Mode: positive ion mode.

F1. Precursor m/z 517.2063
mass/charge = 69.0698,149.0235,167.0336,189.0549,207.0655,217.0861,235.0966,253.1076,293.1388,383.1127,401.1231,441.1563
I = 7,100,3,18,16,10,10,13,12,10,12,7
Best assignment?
Likely formula C27H32O10 ([M+H]+, ion C27H33O10+). tR 1001 s.
Peak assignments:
m/z 69.0698 C5H9+
m/z 149.0235 C8H5O3+
m/z 189.0549 C11H9O3+
m/z 207.0655 C11H11O4+
m/z 217.0861 C13H13O3+
m/z 235.0966 C13H15O4+
m/z 253.1076 C13H17O5+
m/z 293.1388 C16H21O5+
m/z 383.1127 C21H19O7+ loss of C6H14O3
m/z 401.1231 C21H21O8+ loss of C6H12O2

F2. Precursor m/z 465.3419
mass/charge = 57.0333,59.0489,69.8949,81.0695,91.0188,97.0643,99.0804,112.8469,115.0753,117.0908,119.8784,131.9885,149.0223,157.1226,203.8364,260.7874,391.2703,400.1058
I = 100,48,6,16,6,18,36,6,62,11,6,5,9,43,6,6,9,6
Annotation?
Likely formula C24H48O8 ([M+H]+, ion C24H49O8+). Likely class: Organooxygen compounds. tR 998 s.
Structure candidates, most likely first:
C=CCOCC(C)OCC(C)OCC(C)OCC(C)OCC(C)OCC(C)OCC(C)O as [M+H]+ (in silico) 16%
PPG (8), CC(O)COC(C)COC(C)COC(C)COC(C)COC(C)COC(C)COC(C)CO as [M+H-H2O]+ 10%
not listed 74%
Peak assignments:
m/z 57.0333 C3H5O+
m/z 59.0489 C3H7O+
m/z 81.0695 C6H9+
m/z 97.0643 C6H9O+
m/z 99.0804 C6H11O+
m/z 115.0753 C6H11O2+
m/z 117.0908 C6H13O2+
m/z 149.0223 C8H5O3+
m/z 157.1226 C9H17O2+

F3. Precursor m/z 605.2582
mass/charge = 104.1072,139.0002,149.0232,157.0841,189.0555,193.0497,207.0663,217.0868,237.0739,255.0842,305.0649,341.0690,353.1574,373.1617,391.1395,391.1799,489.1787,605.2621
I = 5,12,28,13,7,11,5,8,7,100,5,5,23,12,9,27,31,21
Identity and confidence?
Best ion formula, uncertain: C31H41O12+. A better scan would help confirm this. tR 999 s.

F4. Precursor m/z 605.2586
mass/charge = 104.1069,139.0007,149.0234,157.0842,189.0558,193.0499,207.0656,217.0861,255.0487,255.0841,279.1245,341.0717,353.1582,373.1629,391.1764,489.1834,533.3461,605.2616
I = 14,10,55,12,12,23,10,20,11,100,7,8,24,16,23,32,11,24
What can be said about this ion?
Best ion formula, uncertain: C31H41O12+. A better scan would help confirm this. tR 1001 s.

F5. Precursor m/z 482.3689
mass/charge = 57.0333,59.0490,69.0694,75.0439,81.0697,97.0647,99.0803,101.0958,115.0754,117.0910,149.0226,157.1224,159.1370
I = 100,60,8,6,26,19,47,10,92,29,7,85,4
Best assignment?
Likely formula C24H48O8 ([M+NH4]+, ion C24H52NO8+). Likely class: Organooxygen compounds. tR 991 s.
Structure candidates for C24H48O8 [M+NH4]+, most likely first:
C=CCOCC(C)OCC(C)OCC(C)OCC(C)OCC(C)OCC(C)OCC(C)O (in silico) 22%
not listed 78%
Peak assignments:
m/z 57.0333 C3H5O+
m/z 59.0490 C3H7O+
m/z 69.0694 C5H9+
m/z 75.0439 C3H7O2+
m/z 81.0697 C6H9+
m/z 97.0647 C6H9O+
m/z 99.0803 C6H11O+
m/z 101.0958 C6H13O+
m/z 115.0754 C6H11O2+
m/z 117.0910 C6H13O2+
m/z 149.0226 C8H5O3+
m/z 157.1224 C9H17O2+

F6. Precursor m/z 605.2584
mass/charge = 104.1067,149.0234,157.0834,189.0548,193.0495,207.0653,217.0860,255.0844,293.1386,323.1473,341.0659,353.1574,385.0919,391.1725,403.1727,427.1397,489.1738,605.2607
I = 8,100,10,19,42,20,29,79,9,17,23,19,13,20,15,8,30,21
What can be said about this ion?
Likely formula C29H42O12 ([M+Na]+, ion C29H42NaO12+). A better scan would help confirm this. tR 991 s.
Peak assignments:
m/z 149.0234 C8H5O3+
m/z 157.0834 C6H14NaO3+
m/z 189.0548 C11H9O3+
m/z 193.0495 C10H9O4+
m/z 207.0653 C11H11O4+
m/z 217.0860 C13H13O3+
m/z 255.0844 C10H16NaO6+
m/z 293.1386 C16H21O5+
m/z 323.1473 C15H24NaO6+
m/z 353.1574 C16H26NaO7+
m/z 391.1725 C19H28NaO7+
m/z 403.1727 C20H28NaO7+
m/z 489.1738 C23H30NaO10+ loss of C6H12O2
m/z 605.2607 C29H42NaO12+ (precursor)

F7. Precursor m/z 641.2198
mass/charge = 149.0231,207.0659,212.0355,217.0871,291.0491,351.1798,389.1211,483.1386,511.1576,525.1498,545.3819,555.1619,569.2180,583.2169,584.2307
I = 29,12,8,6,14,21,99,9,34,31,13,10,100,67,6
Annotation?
Best ion formula, uncertain: C31H38NaO13+. tR 998 s.
Peak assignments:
m/z 149.0231 C8H5O3+
m/z 207.0659 C11H11O4+
m/z 291.0491 C14H11O7+
m/z 351.1798 C19H27O6+
m/z 389.1211 C18H22NaO8+
m/z 511.1576 C25H28NaO10+ loss of C6H10O3
m/z 583.2169 C31H35O11+ loss of H3NaO2

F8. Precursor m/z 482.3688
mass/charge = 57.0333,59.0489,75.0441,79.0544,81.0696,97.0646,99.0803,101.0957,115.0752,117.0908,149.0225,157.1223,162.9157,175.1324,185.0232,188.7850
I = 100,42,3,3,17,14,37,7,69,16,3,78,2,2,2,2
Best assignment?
Likely formula C24H48O8 ([M+NH4]+, ion C24H52NO8+). Likely class: Organooxygen compounds. tR 1001 s.
Structure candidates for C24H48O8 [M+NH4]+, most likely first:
C=CCOCC(C)OCC(C)OCC(C)OCC(C)OCC(C)OCC(C)OCC(C)O (in silico) 22%
not listed 78%
Peak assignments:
m/z 57.0333 C3H5O+
m/z 59.0489 C3H7O+
m/z 81.0696 C6H9+
m/z 97.0646 C6H9O+
m/z 99.0803 C6H11O+
m/z 101.0957 C6H13O+
m/z 115.0752 C6H11O2+
m/z 117.0908 C6H13O2+
m/z 157.1223 C9H17O2+

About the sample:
Source given for the study: environmental samples
MS platform: Q Exactive
Preparation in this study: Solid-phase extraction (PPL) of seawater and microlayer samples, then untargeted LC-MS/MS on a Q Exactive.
Material: total organic matter
Extract: solid-phase extraction (PPL)
Setting: seaspray mesocosm
Data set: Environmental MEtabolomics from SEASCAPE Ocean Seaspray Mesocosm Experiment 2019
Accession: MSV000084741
